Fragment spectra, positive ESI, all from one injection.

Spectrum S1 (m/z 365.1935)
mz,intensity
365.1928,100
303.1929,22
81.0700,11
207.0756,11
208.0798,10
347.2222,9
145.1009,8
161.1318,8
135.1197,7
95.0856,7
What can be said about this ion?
Ion formula probably C18H30NaO6+. A better scan would help confirm this. tR 4.8 min.
Peaks: 81.0700 = C6H9+; 95.0856 = C7H11+; 145.1009 = C11H13+; 161.1318 = C12H17+; 303.1929 = C17H28NaO3+ (CH2O3 lost); 365.1928 = C18H30NaO6+ (precursor)

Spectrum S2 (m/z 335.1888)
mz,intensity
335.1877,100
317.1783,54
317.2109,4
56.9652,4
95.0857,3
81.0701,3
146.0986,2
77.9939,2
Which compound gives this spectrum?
Ion formula probably C19H28ClN2O+. A better scan would help confirm this. tR 4.8 min.
Peaks: 81.0701 = C6H9+; 95.0857 = C7H11+; 317.1783 = C19H26ClN2+ (H2O lost); 335.1877 = C19H28ClN2O+ (precursor)

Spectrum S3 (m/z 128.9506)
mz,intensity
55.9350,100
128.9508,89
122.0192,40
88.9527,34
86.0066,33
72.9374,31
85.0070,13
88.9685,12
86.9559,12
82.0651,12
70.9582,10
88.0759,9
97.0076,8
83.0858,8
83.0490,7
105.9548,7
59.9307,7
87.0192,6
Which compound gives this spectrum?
Likely inorganic or metal-containing ion. tR 4.9 min.

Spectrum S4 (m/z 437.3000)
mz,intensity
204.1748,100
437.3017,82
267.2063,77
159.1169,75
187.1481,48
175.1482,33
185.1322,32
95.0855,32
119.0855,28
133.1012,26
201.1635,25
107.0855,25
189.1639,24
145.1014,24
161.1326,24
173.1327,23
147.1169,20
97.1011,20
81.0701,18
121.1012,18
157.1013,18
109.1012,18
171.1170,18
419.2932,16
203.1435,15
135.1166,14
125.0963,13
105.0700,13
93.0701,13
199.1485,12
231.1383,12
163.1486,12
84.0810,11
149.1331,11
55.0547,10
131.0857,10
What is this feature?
Ion formula probably C24H41N2O5+. A better scan would help confirm this. tR 4.9 min.
Peaks: 55.0547 = C4H7+; 81.0701 = C6H9+; 84.0810 = C5H10N+; 93.0701 = C7H9+; 95.0855 = C7H11+; 97.1011 = C7H13+; 105.0700 = C8H9+; 107.0855 = C8H11+; 109.1012 = C8H13+; 119.0855 = C9H11+; 121.1012 = C9H13+; 125.0963 = C8H13O+; 131.0857 = C10H11+; 133.1012 = C10H13+; 135.1166 = C10H15+; 145.1014 = C11H13+; 147.1169 = C11H15+; 149.1331 = C11H17+; 157.1013 = C12H13+; 159.1169 = C12H15+; 161.1326 = C12H17+; 163.1486 = C12H19+; 171.1170 = C13H15+; 173.1327 = C13H17+; 175.1482 = C13H19+; 185.1322 = C14H17+; 187.1481 = C14H19+; 189.1639 = C14H21+; 199.1485 = C15H19+; 201.1635 = C15H21+; 203.1435 = C14H19O+; 204.1748 = C14H22N+; 231.1383 = C15H19O2+; 267.2063 = C15H27N2O2+ (C9H14O3 lost); 437.3017 = C24H41N2O5+ (precursor)

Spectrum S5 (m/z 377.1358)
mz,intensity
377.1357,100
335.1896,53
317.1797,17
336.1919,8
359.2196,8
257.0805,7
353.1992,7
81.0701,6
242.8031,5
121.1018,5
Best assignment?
Ion formula C21H22NaO5+; adduct and structure open. A better scan would help confirm this. tR 4.7 min.

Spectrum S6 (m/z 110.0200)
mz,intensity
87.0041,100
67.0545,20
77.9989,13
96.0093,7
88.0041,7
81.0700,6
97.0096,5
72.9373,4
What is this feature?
Unknown. tR 4.9 min.

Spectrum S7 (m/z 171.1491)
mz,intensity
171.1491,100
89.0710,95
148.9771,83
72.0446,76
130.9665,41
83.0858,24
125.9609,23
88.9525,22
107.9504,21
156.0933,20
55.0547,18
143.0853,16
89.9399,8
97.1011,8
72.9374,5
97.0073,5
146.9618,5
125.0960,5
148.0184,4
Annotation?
Tentatively 3-Cyclohexyl-1,1-dimethylurea, CN(C)C(=O)NC1CCCCC1 (C9H18N2O, [M+H]+). tR 4.8 min.

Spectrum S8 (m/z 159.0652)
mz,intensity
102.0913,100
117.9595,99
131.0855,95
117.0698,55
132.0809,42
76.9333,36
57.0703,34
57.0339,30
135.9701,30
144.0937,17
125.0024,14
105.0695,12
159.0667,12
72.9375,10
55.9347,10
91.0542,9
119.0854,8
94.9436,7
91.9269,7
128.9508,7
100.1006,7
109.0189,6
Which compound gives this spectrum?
Likely inorganic or metal-containing ion. A better scan would help confirm this. tR 4.8 min.

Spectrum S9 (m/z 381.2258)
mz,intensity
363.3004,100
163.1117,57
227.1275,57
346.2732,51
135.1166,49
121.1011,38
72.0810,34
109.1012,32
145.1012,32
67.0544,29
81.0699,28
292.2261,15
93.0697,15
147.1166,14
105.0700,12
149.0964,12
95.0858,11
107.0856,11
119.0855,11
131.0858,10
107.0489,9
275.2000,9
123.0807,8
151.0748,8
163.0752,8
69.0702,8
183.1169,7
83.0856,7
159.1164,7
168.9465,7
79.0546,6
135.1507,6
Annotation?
Ion formula probably C19H34NaO6+. Another ion of the same compound would help confirm this. tR 4.9 min.
Peaks: 67.0544 = C5H7+; 69.0702 = C5H9+; 79.0546 = C6H7+; 81.0699 = C6H9+; 83.0856 = C6H11+; 93.0697 = C7H9+; 95.0858 = C7H11+; 105.0700 = C8H9+; 107.0489 = C7H7O+; 107.0856 = C8H11+; 109.1012 = C8H13+; 119.0855 = C9H11+; 121.1011 = C9H13+; 123.0807 = C8H11O+; 131.0858 = C10H11+; 135.1166 = C10H15+; 145.1012 = C11H13+; 147.1166 = C11H15+; 149.0964 = C10H13O+; 151.0748 = C9H11O2+; 159.1164 = C12H15+; 163.0752 = C10H11O2+; 163.1117 = C11H15O+; 183.1169 = C14H15+ (C5H19NaO6 lost); 227.1275 = C12H19O4+ (C7H15NaO2 lost); 275.2000 = C18H27O2+ (CH7NaO4 lost)

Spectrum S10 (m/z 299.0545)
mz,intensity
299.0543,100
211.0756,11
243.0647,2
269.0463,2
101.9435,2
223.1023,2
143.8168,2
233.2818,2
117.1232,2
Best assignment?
Ion formula probably C16H11O6+. tR 4.9 min.
Peaks: 211.0756 = C14H11O2+ (C2O4 lost); 243.0647 = C14H11O4+ (C2O2 lost); 299.0543 = C16H11O6+ (precursor)
Candidates for C16H10O6 [M+H]+, with the chance of each: 2-(1,3-benzodioxol-5-yl)-7,8-dihydroxychromen-4-one, O=c1cc(-c2ccc3c(c2)OCO3)oc2c(O)c(O)ccc12: 0.22; Irilone, O=c1c(-c2ccc(O)cc2)coc2cc3c(c(O)c12)OCO3: 0.14; 3-(3H-1,2-benzodioxol-6-yl)-6,7-dihydroxychromen-4-one, O=c1c(-c2ccc3c(c2)OOC3)coc2cc(O)c(O)cc12: 0.10; O=c1c(-c2cc3c(cc2O)OCO3)coc2cc(O)ccc12: 0.08; none of these: 0.46

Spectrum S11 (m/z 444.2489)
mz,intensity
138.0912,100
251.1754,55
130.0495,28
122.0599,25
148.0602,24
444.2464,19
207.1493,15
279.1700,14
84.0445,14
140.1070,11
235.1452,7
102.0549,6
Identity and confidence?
Ranked ion formulas (unconfirmed): C24H34N3O5+ (98% of fragment height). If right, neutral C24H33N3O5, [M+H]+. If C24H34N3O5+: fragments: 279.1700 C15H23N2O3+, 251.1754 C14H23N2O2+, 235.1452 C13H19N2O2+, 207.1493 C12H19N2O+, 148.0602 C5H10NO4+, 140.1070 C8H14NO+, 138.0912 C8H12NO+, 130.0495 C5H8NO3+, 122.0599 C7H8NO+, 102.0549 C4H8NO2+, 84.0445 C4H6NO+. tR 4.7 min.

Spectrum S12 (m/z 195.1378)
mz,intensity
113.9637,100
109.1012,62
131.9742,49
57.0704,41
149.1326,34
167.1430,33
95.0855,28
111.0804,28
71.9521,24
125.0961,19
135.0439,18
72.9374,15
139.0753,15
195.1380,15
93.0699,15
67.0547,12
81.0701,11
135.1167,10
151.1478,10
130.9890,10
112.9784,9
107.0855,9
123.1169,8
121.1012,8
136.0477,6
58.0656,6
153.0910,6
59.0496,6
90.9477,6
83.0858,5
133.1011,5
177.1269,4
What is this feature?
Likely formula C12H18O2 ([M+H]+, ion C12H19O2+). tR 4.8 min.
Peaks: 57.0704 = C4H9+ (C8H10O2 lost); 59.0496 = C3H7O+ (C9H12O lost); 67.0547 = C5H7+ (C7H12O2 lost); 81.0701 = C6H9+ (C6H10O2 lost); 83.0858 = C6H11+ (C6H8O2 lost); 93.0699 = C7H9+ (C5H10O2 lost); 95.0855 = C7H11+ (C5H8O2 lost); 107.0855 = C8H11+ (C4H8O2 lost); 109.1012 = C8H13+ (C4H6O2 lost); 111.0804 = C7H11O+ (C5H8O lost); 121.1012 = C9H13+ (C3H6O2 lost); 123.1169 = C9H15+ (C3H4O2 lost); 125.0961 = C8H13O+ (C4H6O lost); 133.1011 = C10H13+ (C2H6O2 lost); 135.1167 = C10H15+ (C2H4O2 lost); 139.0753 = C8H11O2+ (C4H8 lost); 149.1326 = C11H17+ (CH2O2 lost); 151.1478 = C11H19+ (CO2 lost); 153.0910 = C9H13O2+ (C3H6 lost); 167.1430 = C11H19O+ (CO lost); 177.1269 = C12H17O+ (H2O lost); 195.1380 = C12H19O2+ (precursor)

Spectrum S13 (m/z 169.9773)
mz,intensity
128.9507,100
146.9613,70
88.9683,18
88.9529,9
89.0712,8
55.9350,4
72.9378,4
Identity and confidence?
Likely inorganic or metal-containing ion. tR 4.9 min.

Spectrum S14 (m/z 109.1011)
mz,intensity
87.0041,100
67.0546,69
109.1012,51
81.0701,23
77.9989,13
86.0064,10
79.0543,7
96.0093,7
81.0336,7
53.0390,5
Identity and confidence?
Ion formula C8H13+; adduct and structure open. tR 4.7 min.

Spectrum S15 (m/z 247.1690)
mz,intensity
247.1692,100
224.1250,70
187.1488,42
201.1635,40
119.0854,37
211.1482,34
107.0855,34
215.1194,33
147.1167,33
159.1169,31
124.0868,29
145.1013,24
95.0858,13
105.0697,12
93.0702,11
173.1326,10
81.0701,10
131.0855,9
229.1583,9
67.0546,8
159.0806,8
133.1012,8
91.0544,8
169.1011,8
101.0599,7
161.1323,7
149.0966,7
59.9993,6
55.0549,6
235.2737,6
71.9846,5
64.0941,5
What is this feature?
Ion formula C16H23O2+; adduct and structure open. tR 5.0 min.
Peaks: 55.0549 = C4H7+ (C12H16O2 lost); 67.0546 = C5H7+ (C11H16O2 lost); 81.0701 = C6H9+ (C10H14O2 lost); 91.0544 = C7H7+ (C9H16O2 lost); 93.0702 = C7H9+ (C9H14O2 lost); 95.0858 = C7H11+ (C9H12O2 lost); 101.0599 = C5H9O2+ (C11H14 lost); 105.0697 = C8H9+ (C8H14O2 lost); 107.0855 = C8H11+ (C8H12O2 lost); 119.0854 = C9H11+ (C7H12O2 lost); 131.0855 = C10H11+ (C6H12O2 lost); 133.1012 = C10H13+ (C6H10O2 lost); 145.1013 = C11H13+ (C5H10O2 lost); 147.1167 = C11H15+ (C5H8O2 lost); 149.0966 = C10H13O+ (C6H10O lost); 159.0806 = C11H11O+ (C5H12O lost); 159.1169 = C12H15+ (C4H8O2 lost); 161.1323 = C12H17+ (C4H6O2 lost); 169.1011 = C13H13+ (C3H10O2 lost); 173.1326 = C13H17+ (C3H6O2 lost); 187.1488 = C14H19+ (C2H4O2 lost); 201.1635 = C15H21+ (CH2O2 lost); 211.1482 = C16H19+ (2 H2O lost); 229.1583 = C16H21O+ (H2O lost); 247.1692 = C16H23O2+ (precursor)
Candidates for C16H22O2 [M+H]+, with the chance of each: C=C1CCCC2(C)CC3OC(=O)C4(CC4)C3CC12: 0.22; C=C1CC2CC3C(=C)CCCC3(C)CC2OC1=O: 0.08; none of these: 0.70

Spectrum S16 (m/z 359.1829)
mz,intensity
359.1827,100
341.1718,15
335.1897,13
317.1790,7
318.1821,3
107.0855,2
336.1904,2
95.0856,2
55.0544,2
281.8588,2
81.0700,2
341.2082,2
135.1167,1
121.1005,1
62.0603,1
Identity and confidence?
Ion formula probably C19H28NaO5+. tR 4.9 min.
Peaks: 55.0544 = C4H7+; 81.0700 = C6H9+; 95.0856 = C7H11+; 107.0855 = C8H11+; 121.1005 = C9H13+; 135.1167 = C10H15+; 341.1718 = C19H26NaO4+ (H2O lost); 359.1827 = C19H28NaO5+ (precursor)

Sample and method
Organism: Mus musculus
Mass spectrometer: Q Exactive
Extract: methanol-water (1:1)
Strain: C57BL/6N
Time: necropsy
Material: stool
Latitude and longitude as deposited: 42.06 N, 87.67 W
Method: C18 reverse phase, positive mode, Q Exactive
Treatment: BBS (control)
Sleep: sleep deprivation
Title: ONR Primary - Stool
Tags: sleep, GNPS, ONR, Stool, Metabolomics
